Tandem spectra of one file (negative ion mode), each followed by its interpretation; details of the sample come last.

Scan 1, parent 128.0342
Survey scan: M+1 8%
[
82.029[3.4] C4H4NO- loss of CH2O2
84.044[1.0] C4H6NO- loss of CO2
128.034[100.0] C5H6NO3- (precursor)
]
Composition C5H6NO3-; not identified further. Likely class: Carboxylic acids and derivatives. It comes off at 510 s. CE 30.

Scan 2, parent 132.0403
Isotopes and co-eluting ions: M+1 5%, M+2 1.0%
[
72.008[32.2] C2H2NO2- loss of CH4N2O
89.034[100.0] C2H5N2O2- loss of HNCO
]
Likely formula C3H7N3O3 ([M-H]-, ion C3H6N3O3-). This scan alone may not settle the call. It comes off at 511 s. CE 30.
Possible structures for C3H7N3O3 [M-H]- (probability): 2-ureidoglycine, NC(=O)NC(N)C(=O)O 12%; 2-(carbamoylamino)-2-hydroxyacetamide, NC(=O)NC(O)C(N)=O 6%; 2-(2-carbamoylhydrazinyl)acetic acid, NC(=O)NNCC(=O)O 4%; N-(Carboxyaminomethyl)urea, NC(=O)NCNC(=O)O 3%; not listed 75%

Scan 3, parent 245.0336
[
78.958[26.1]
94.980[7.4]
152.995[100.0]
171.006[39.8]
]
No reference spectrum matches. Tentative formulas, best first: C6H15O6P2-, score 0.73. The first would be C6H16O6P2 as [M-H]-. The spectrum may be mixed. It comes off at 512 s. CE 30.

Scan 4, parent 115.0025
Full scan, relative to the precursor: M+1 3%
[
71.013[100.0] C3H3O2- loss of CO2
72.008[85.0]
115.003[9.3] C4H3O4- (precursor)
]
Likely formula C4H4O4 ([M-H]-, ion C4H3O4-). This scan alone may not settle the call. It comes off at 512 s. CE 30.
Possible structures for C4H4O4 [M-H]- (probability): Fumaric acid, O=C(O)C=CC(=O)O 14%; not listed 86%

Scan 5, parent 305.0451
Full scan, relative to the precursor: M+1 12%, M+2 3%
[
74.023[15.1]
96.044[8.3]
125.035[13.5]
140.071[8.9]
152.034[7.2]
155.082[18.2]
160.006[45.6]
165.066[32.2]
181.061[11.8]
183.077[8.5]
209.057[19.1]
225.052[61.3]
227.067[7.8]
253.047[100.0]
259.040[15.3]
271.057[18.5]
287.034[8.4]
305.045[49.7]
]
Tentative composition C10H13N2O7S-. It comes off at 514 s. CE 30.

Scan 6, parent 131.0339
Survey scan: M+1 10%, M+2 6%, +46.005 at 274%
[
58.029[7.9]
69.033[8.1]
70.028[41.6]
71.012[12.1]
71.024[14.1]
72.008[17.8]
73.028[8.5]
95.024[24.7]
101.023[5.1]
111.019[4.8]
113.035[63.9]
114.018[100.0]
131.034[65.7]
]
Tentative composition C5H7O4-. Much of the strong signal is not assigned to this ion. It comes off at 515 s. CE 30.

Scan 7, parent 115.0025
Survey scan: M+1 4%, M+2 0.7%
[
71.013[100.0] C3H3O2- loss of CO2
72.008[6.3]
115.002[12.9] C4H3O4- (precursor)
]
Likely formula C4H4O4 ([M-H]-, ion C4H3O4-). This scan alone may not settle the call. It comes off at 515 s. CE 30.
Possible structures for C4H4O4 [M-H]- (probability): Fumaric acid, O=C(O)C=CC(=O)O 10%; not listed 90%

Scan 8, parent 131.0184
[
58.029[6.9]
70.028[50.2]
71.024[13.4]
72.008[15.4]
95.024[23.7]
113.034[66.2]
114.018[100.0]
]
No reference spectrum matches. Formula: undetermined. The spectrum may be mixed. It comes off at 517 s. CE 30.

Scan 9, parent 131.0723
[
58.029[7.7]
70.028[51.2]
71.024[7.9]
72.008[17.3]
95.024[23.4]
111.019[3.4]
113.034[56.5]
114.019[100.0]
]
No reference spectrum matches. Formula: undetermined. The spectrum may be mixed. It comes off at 517 s. CE 30.

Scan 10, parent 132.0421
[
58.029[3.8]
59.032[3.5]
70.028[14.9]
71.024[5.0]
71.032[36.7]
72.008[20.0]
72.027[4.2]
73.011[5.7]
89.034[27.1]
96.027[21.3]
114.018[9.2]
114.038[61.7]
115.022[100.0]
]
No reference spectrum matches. Formula: undetermined. Low-mass fragments fit 72.008 C2H2NO2-, 70.028 C3H4NO-. The spectrum may be mixed. It comes off at 518 s. CE 30.

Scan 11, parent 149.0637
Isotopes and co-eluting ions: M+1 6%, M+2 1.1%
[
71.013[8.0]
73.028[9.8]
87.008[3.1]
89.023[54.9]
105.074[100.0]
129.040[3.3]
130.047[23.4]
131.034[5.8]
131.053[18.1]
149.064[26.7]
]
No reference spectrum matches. Formula: undetermined. Precursor loses H2O to 131.053, CO2 to 105.074. Low-mass fragments fit 73.028 C3H5O2-. It comes off at 518 s. CE 30.

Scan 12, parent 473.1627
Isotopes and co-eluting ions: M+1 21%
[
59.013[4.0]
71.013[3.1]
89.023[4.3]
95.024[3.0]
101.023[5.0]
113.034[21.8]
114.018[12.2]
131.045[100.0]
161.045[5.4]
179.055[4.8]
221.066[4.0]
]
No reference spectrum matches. Formula: undetermined. Low-mass fragments fit 114.018 C4H4NO3-. It comes off at 518 s. CE 30.

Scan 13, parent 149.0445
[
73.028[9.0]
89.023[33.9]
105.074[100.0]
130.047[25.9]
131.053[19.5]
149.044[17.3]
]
Composition C5H9O5-; not identified further. Much of the strong signal is not assigned to this ion. The spectrum may be mixed. It comes off at 519 s. CE 30.

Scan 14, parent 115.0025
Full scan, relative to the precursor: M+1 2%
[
71.013[100.0] C3H3O2- loss of CO2
115.003[9.8] C4H3O4- (precursor)
]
Likely formula C4H4O4 ([M-H]-, ion C4H3O4-). This scan alone may not settle the call. It comes off at 519 s. CE 30.
Possible structures for C4H4O4 [M-H]- (probability): Fumaric acid, O=C(O)C=CC(=O)O 10%; not listed 90%

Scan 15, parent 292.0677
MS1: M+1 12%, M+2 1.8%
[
86.023[100.0] C3H4NO2-
292.068[3.2] C10H14NO9- (precursor)
]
Tentative composition C10H14NO9-. It comes off at 519 s. CE 30.

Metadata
Organism: Arabidopsis thaliana
Mass spectrometer: Thermo Q Exactive HF hybrid Orbitrap
Run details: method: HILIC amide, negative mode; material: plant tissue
Data set: Arabidopsis Nit1 knockout metabolomics
Repository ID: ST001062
